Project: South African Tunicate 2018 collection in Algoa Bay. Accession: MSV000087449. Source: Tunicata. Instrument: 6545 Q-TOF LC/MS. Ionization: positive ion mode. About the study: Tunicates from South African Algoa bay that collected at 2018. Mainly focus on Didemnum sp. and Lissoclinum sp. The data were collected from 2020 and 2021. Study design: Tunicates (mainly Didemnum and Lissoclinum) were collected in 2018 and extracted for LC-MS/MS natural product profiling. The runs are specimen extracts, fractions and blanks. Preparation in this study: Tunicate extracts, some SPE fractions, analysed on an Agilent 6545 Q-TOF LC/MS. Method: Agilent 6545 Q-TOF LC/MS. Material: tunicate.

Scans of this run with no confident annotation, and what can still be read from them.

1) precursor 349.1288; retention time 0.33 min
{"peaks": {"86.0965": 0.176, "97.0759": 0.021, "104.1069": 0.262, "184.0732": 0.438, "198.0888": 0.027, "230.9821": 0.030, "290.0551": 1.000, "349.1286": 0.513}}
[M+H]+ of C10H26N2O7P2; best candidate, uncertain: C[N+](C)(C)CCOP(=O)([O-])OP(=O)([O-])OCC[N+](C)(C)C. (p = 0.57).
Ranked candidates for C10H26N2O7P2 [M+H]+: C[N+](C)(C)CCOP(=O)([O-])OP(=O)([O-])OCC[N+](C)(C)C, p=0.57 | other, p=0.43
Fragment ions: m/z 349.1286 precursor | m/z 290.0551 C7H18NO7P2+ (loss of C3H9N) | m/z 104.1069 C5H14NO+ | m/z 86.0965 C5H12N+

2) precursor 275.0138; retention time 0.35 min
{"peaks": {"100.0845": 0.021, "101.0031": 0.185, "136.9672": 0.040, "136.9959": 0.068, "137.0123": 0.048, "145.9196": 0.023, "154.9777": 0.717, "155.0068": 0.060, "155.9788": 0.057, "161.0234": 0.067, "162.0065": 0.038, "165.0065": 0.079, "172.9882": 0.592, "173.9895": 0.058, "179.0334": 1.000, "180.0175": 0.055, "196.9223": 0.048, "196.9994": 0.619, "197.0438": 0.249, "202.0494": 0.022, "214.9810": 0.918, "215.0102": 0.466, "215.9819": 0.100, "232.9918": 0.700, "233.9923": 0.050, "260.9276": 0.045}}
Probably not a sample metabolite as such: calcium adduct ion, CaC13H12O2Cl+. (p = 0.53)

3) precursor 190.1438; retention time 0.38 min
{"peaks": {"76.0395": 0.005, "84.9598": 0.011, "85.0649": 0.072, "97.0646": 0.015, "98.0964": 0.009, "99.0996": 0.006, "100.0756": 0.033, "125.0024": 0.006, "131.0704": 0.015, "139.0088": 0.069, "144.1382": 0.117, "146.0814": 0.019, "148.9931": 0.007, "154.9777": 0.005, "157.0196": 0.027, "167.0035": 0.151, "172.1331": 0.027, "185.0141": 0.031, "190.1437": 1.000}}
Tentative composition C9H20NO3+.

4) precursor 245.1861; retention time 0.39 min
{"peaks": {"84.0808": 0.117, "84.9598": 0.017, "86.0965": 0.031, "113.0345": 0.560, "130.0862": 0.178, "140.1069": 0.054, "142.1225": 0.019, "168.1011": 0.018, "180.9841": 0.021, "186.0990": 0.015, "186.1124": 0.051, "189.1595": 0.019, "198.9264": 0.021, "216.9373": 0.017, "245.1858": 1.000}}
Ion C12H25N2O3+, likely [M]+ of C12H25N2O3; structure open. Class: Carboxylic acids and derivatives. (p = 0.71).
Ranked candidates for C12H25N2O3 [M]+: CCC(=O)NC(CCCC[N+](C)(C)C)C(=O)O (in silico), p=0.13 | other, p=0.87
Fragment ions: m/z 245.1858 precursor | m/z 186.1124 C9H16NO3+ (loss of C3H9N) | m/z 140.1069 C8H14NO+ | m/z 130.0862 C6H12NO2+ | m/z 113.0345 C4H5N2O2+ | m/z 86.0965 C5H12N+ | m/z 84.0808 C5H10N+

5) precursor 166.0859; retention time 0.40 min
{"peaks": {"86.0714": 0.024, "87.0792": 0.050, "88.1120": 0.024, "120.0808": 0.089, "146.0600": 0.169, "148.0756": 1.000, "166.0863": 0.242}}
Ion C9H12NO2+, likely [M+H]+ of C9H11NO2; structure open. (p = 0.88).
Fragment ions: m/z 166.0863 precursor | m/z 148.0756 C9H10NO+ (loss of H2O) | m/z 120.0808 C8H10N+ (loss of CH2O2)

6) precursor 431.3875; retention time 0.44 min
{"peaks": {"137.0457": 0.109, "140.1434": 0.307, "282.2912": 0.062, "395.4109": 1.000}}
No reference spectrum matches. Formula: undetermined. Mass differences fit HCl to 395.4109. By mass alone: 140.1434 C9H18N+, 137.0457 C5H5N4O+.

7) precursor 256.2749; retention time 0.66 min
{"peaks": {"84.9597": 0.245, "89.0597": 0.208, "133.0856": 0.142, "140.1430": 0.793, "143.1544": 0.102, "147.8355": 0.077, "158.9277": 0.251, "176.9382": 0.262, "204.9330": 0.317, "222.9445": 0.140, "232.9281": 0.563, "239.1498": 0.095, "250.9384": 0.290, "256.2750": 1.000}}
The ion is C15H34N3+. A better scan would help confirm this. Much of the strong signal is not assigned to this ion.

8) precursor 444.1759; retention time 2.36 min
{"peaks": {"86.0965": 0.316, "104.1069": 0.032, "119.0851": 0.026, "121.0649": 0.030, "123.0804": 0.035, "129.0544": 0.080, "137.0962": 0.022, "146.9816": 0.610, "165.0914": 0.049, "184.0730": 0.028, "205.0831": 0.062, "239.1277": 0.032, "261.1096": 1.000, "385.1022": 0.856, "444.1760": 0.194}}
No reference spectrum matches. Tentative formulas, best first: C18H32NNaO8P+ (score 0.25, explains 96%). Mass differences fit C3H9N to 385.1022. By mass alone: 129.0544 C6H9O3+, 86.0965 C5H12N+.
